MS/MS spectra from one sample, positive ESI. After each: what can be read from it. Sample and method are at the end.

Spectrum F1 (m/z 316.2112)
102.0915 : 18 = C5H12NO+; 105.0332 : 39 = C7H5O+; 106.0364 : 4; 123.1163 : 9 = C9H15+; 128.1064 : 2; 149.0589 : 100 = C9H9O2+; 150.0621 : 12; 316.2105 : 4 = precursor
Result: C16H30NO5+; most likely C16H29NO5 as [M+H]+. No structure assigned. A better scan would help confirm this. Estimated probability 0.83. Observed at 2.4 min.
Possible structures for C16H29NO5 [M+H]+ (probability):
9% COC(=O)CCC(=O)OCCN1C(C)(C)CC(O)CC1(C)C
3% CC1(C)CC(OC(=O)CCCC(=O)O)CC(C)(C)N1CCO (in silico)
88% other

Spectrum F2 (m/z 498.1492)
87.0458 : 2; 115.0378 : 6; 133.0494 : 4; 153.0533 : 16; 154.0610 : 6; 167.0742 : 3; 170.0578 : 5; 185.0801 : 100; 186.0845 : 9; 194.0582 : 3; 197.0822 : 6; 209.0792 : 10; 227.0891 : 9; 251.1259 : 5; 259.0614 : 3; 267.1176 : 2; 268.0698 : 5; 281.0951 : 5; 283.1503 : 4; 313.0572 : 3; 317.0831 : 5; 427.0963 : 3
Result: Ion formula probably C19H29N3NaO9S+. Another ion of the same compound would help confirm this. Estimated probability 0.79. Observed at 2.5 min.

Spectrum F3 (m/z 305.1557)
105.0329 : 3 = C7H5O+; 122.0387 : 2; 137.0588 : 39; 138.0626 : 3; 155.0331 : 2; 181.0616 : 3; 197.0106 : 2; 215.0227 : 3; 305.1558 : 100 = precursor
Result: Likely Hexaethylene glycol, OCCOCCOCCOCCOCCOCCO (C12H26O7, [M+Na]+). Another ion of the same compound would help confirm this. Estimated probability 0.77. Observed at 2.1 min.

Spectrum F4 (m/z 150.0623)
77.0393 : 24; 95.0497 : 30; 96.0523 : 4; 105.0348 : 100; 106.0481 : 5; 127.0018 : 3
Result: Composition C9H9O2+; not identified further. The selected precursor is its M+1 isotope peak. Estimated probability 0.95. Observed at 1.6 min.

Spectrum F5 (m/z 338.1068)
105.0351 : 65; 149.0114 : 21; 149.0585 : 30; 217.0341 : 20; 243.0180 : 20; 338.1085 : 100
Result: Tentatively Diethylene glycol dibenzoate, O=C(OCCOCCOC(=O)c1ccccc1)c1ccccc1 (C18H18O5, [M+Na]+). The selected precursor is its M+1 isotope peak. Estimated probability 0.55. Observed at 2.0 min.

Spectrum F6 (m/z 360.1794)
105.0337 : 76 = C7H5O+; 139.0395 : 7 = C7H7O3+; 163.0748 : 100 = C10H11O2+; 164.0796 : 12; 181.0452 : 7; 191.0274 : 6; 197.0140 : 5; 215.0233 : 6
Result: Tentatively Di(propylene glycol) dibenzoate, CC(COCC(C)OC(=O)c1ccccc1)OC(=O)c1ccccc1 (C20H22O5, [M+NH4]+). Class: Benzene and substituted derivatives. Estimated probability 0.62. Observed at 1.7 min.
Possible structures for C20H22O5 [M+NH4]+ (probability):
62% Di(propylene glycol) dibenzoate, CC(COCC(C)OC(=O)c1ccccc1)OC(=O)c1ccccc1
14% 2-(2-benzoyloxypropoxy)propyl benzoate, CC(COC(=O)c1ccccc1)OCC(C)OC(=O)c1ccccc1
6% 2-(1-benzoyloxypropan-2-yloxy)propyl benzoate, CC(COC(=O)c1ccccc1)OC(C)COC(=O)c1ccccc1
4% 3-(3-benzoyloxypropoxy)propyl benzoate, O=C(OCCCOCCCOC(=O)c1ccccc1)c1ccccc1
14% other

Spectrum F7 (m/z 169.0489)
68.9984 : 6 = C3HO2+; 81.0311 : 4; 81.0705 : 3; 84.9598 : 11; 96.0168 : 3; 97.0275 : 4; 108.0193 : 2; 109.0272 : 3; 110.9758 : 2; 111.0075 : 100 = C5H3O3+; 112.0095 : 4; 124.0145 : 8; 126.0308 : 30; 129.0182 : 3; 141.0540 : 30 = C7H9O3+; 142.0584 : 3; 169.0480 : 3 = precursor
Result: Tentatively 2,6-Dimethoxyquinone, COC1=CC(=O)C=C(OC)C1=O (C8H8O4, [M+H]+). Class: Organooxygen compounds. Estimated probability 0.60. Observed at 1.8 min.
Possible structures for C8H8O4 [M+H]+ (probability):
60% 2,6-Dimethoxyquinone, COC1=CC(=O)C=C(OC)C1=O
14% 2,5-Dimethoxy-1,4-benzoquinone, COC1=CC(=O)C(OC)=CC1=O
5% 4,5-dimethoxycyclohexa-3,5-diene-1,2-dione, COC1=CC(=O)C(=O)C=C1OC
4% 3,5-dimethoxycyclohexa-3,5-diene-1,2-dione, COC1=CC(=O)C(=O)C(OC)=C1
17% other

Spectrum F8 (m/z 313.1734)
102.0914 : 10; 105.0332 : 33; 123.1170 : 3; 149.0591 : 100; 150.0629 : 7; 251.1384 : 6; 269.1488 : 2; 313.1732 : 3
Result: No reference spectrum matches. Candidate ion formulas, none certain: C15H25N2O5+ (score 0.19, explains 100%). Observed at 2.4 min.

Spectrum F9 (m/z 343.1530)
105.0333 : 100 = C7H5O+; 106.0372 : 15; 123.0803 : 3; 135.0510 : 3; 163.0750 : 84 = C10H11O2+; 164.0773 : 10; 181.0498 : 7 = C9H9O4+; 215.0200 : 5; 247.0807 : 3; 257.0696 : 3; 285.0708 : 3
Result: Tentatively Di(propylene glycol) dibenzoate, CC(COCC(C)OC(=O)c1ccccc1)OC(=O)c1ccccc1 (C20H22O5, [M+H]+). Class: Benzene and substituted derivatives. Estimated probability 0.60. Observed at 1.8 min.
Possible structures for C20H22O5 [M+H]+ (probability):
60% Di(propylene glycol) dibenzoate, CC(COCC(C)OC(=O)c1ccccc1)OC(=O)c1ccccc1
11% 2-(2-benzoyloxypropoxy)propyl benzoate, CC(COC(=O)c1ccccc1)OCC(C)OC(=O)c1ccccc1
10% 3-(3-benzoyloxypropoxy)propyl benzoate, O=C(OCCCOCCCOC(=O)c1ccccc1)c1ccccc1
9% 2-(1-benzoyloxypropan-2-yloxy)propyl benzoate, CC(COC(=O)c1ccccc1)OC(C)COC(=O)c1ccccc1
10% other

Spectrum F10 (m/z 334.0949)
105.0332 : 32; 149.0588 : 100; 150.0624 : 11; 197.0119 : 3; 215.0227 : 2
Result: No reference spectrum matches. No confident formula. Observed at 2.1 min.

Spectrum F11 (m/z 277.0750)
80.0498 : 2; 92.0495 : 40 = C6H6N+; 93.0575 : 2; 95.0603 : 5 = C5H7N2+; 108.0440 : 62 = C6H6NO+; 109.0478 : 2; 110.0601 : 6 = C6H8NO+; 120.0570 : 3; 122.0708 : 11 = C6H8N3+; 123.0782 : 5; 124.0864 : 100 = C6H10N3+; 125.0722 : 4; 125.0884 : 4; 156.0107 : 55 = C6H6NO2S+; 157.0144 : 2; 186.0324 : 16 = C6H8N3O2S+; 204.0427 : 70; 205.0484 : 3; 213.1129 : 20 = C12H13N4+; 214.1160 : 2
Result: C12H13N4O2S+; most likely C12H12N4O2S as [M+H]+. No structure assigned. Class: Benzene and substituted derivatives. Estimated probability 0.86. Observed at 2.6 min.

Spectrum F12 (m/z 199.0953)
91.0537 : 8 = C7H7+; 92.0610 : 4; 93.0700 : 5 = C7H9+; 95.0492 : 22 = C6H7O+; 97.0659 : 4; 99.0433 : 4; 105.0344 : 5 = C7H5O+; 107.0504 : 4 = C7H7O+; 108.0198 : 9; 111.0790 : 7 = C7H11O+; 117.0700 : 4 = C9H9+; 121.0641 : 3; 135.0800 : 9 = C9H11O+; 136.0141 : 8; 141.0563 : 4; 149.0579 : 6 = C9H9O2+; 151.0403 : 100 = C8H7O3+; 152.0422 : 14; 179.0657 : 4; 181.0837 : 4; 197.0129 : 4
Result: C10H15O4+; most likely C10H14O4 as [M+H]+. No structure assigned. Estimated probability 0.89. Observed at 2.3 min.

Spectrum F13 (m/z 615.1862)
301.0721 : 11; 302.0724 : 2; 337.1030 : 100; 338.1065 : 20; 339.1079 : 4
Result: Ion formula probably C26H40NaO11S2+. Another ion of the same compound would help confirm this. Estimated probability 0.52. Observed at 2.6 min.

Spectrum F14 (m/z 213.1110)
77.0387 : 6 = C6H5+; 79.0536 : 10 = C6H7+; 91.0530 : 7 = C7H7+; 93.0682 : 5 = C7H9+; 95.0490 : 19 = C6H7O+; 103.0530 : 6 = C8H7+; 105.0339 : 73 = C7H5O+; 105.0709 : 14 = C8H9+; 106.0345 : 9; 107.0477 : 27 = C7H7O+; 111.0811 : 5 = C7H11O+; 115.0546 : 8 = C9H7+; 123.0448 : 11 = C7H7O2+; 131.0496 : 5 = C9H7O+; 135.0777 : 16; 139.0370 : 6 = C7H7O3+; 147.0437 : 8 = C9H7O2+; 149.0585 : 32 = C9H9O2+; 154.0603 : 6; 163.0771 : 12; 165.0539 : 6 = C9H9O3+; 167.0701 : 100 = C9H11O3+
Result: C11H17O4+; most likely C11H16O4 as [M+H]+. No structure assigned. Estimated probability 0.84. Observed at 2.5 min.
Possible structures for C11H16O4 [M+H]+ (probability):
10% 4-(3-hydroxypropyl)-2,6-dimethoxyphenol, COc1cc(CCCO)cc(OC)c1O
4% 2-[2-hydroxyethoxy(phenyl)methoxy]ethanol, OCCOC(OCCO)c1ccccc1
86% other

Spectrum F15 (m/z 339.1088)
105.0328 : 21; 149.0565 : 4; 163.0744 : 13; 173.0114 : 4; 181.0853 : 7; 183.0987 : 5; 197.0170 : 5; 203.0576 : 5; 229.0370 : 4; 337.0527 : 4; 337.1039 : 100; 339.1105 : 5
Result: Tentatively Diethylene glycol dibenzoate, O=C(OCCOCCOC(=O)c1ccccc1)c1ccccc1 (C18H18O5, [M+Na]+). The selected precursor is its M+2 isotope peak. Estimated probability 0.53. Observed at 1.3 min.

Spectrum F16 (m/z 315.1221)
105.0335 : 34 = C7H5O+ benzoyl; 106.0367 : 2; 115.0389 : 2; 149.0592 : 100 = C9H9O2+ (*CCOC(=O)c1ccccc1); 150.0629 : 8; 159.0645 : 4 = C7H11O4+; 176.0901 : 2; 216.1233 : 12
Result: Likely Diethylene glycol dibenzoate, O=C(OCCOCCOC(=O)c1ccccc1)c1ccccc1 (C18H18O5, [M+H]+). A better scan would help confirm this. Estimated probability 0.82. Observed at 1.6 min.
Possible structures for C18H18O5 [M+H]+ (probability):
82% Diethylene glycol dibenzoate, O=C(OCCOCCOC(=O)c1ccccc1)c1ccccc1
18% other

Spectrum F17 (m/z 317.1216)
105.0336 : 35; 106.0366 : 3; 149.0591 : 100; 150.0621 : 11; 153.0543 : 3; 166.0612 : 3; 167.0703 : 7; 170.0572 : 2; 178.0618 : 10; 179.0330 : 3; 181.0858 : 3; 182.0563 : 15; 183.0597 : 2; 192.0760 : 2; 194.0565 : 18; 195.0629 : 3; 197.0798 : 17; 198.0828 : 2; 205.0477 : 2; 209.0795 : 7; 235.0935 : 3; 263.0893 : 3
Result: Tentatively Diethylene glycol dibenzoate, O=C(OCCOCCOC(=O)c1ccccc1)c1ccccc1 (C18H18O5, [M+H]+). The selected precursor is its M+2 isotope peak. Estimated probability 0.58. Observed at 2.5 min.

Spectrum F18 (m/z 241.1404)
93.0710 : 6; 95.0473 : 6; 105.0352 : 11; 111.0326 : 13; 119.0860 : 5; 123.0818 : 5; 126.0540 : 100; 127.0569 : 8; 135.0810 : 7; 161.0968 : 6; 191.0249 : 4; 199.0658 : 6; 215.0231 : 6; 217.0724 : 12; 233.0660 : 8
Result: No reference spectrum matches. No confident formula. Small ions: 123.0818 C8H11O+, 93.0710 C7H9+. Observed at 2.7 min.

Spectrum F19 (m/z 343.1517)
105.0329 : 100 = C7H5O+; 106.0375 : 5; 110.0353 : 4; 125.0586 : 7 = C7H9O2+; 139.0363 : 3; 153.0532 : 36 = C8H9O3+; 154.0618 : 22; 163.0742 : 100 = C10H11O2+; 164.0787 : 9; 170.0545 : 6; 181.0478 : 4 = C9H9O4+; 185.0803 : 66 = C9H13O4+; 285.0633 : 3
Result: C20H23O5+; most likely C20H22O5 as [M+H]+. No structure assigned. Estimated probability 0.83. Observed at 2.3 min.
Possible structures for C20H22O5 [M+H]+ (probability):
30% Di(propylene glycol) dibenzoate, CC(COCC(C)OC(=O)c1ccccc1)OC(=O)c1ccccc1
19% 2-(2-benzoyloxypropoxy)propyl benzoate, CC(COC(=O)c1ccccc1)OCC(C)OC(=O)c1ccccc1
10% 3-(3-benzoyloxypropoxy)propyl benzoate, O=C(OCCCOCCCOC(=O)c1ccccc1)c1ccccc1
6% 2-(1-benzoyloxypropan-2-yloxy)propyl benzoate, CC(COC(=O)c1ccccc1)OC(C)COC(=O)c1ccccc1
35% other

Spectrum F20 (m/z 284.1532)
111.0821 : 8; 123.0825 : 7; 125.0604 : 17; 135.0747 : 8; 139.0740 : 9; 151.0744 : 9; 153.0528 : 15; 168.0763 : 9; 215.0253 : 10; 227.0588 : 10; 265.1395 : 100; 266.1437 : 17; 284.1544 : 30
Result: Ion formula probably C13H24NaO5+. The selected precursor is its M+1 isotope peak. Estimated probability 0.57. Observed at 2.8 min.

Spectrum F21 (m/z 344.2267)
89.0602 : 50 = C4H9O2+ (*CCOCCO); 105.0327 : 91 = C7H5O+; 125.0603 : 4; 133.0854 : 40 = C6H13O3+ (*CCOCCOCCO); 152.0597 : 3; 153.0541 : 10 = C8H9O3+; 154.0621 : 3; 163.0746 : 100 = C10H11O2+; 164.0765 : 12; 177.1098 : 14 = C8H17O4+ (*CCOCCOCCOCCO); 185.0782 : 6; 217.0734 : 3; 229.0721 : 3; 261.0658 : 3; 279.0940 : 4; 283.1762 : 3; 327.1977 : 5 = C14H31O8+
Result: Likely heptaethylene glycol, OCCOCCOCCOCCOCCOCCOCCO (C14H30O8, [M+NH4]+). Class: Organooxygen compounds. Estimated probability 0.87. Observed at 2.6 min.
Possible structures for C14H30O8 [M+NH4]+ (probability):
87% heptaethylene glycol, OCCOCCOCCOCCOCCOCCOCCO
13% other

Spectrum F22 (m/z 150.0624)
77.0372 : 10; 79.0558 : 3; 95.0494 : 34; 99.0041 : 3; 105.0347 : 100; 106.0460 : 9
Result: Ion formula probably C9H9O2+. The selected precursor is its M+1 isotope peak. Estimated probability 0.82. Observed at 2.7 min.

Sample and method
Organism or sample type: Homo sapiens
MS platform: maXis
Preparation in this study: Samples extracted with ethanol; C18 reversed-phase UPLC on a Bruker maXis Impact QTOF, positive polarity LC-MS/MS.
Method: C18 RP-UPLC maXis Impact positive mode
Material: oral cavity swab
Clinical group: healthy late preterm infant
Keywords: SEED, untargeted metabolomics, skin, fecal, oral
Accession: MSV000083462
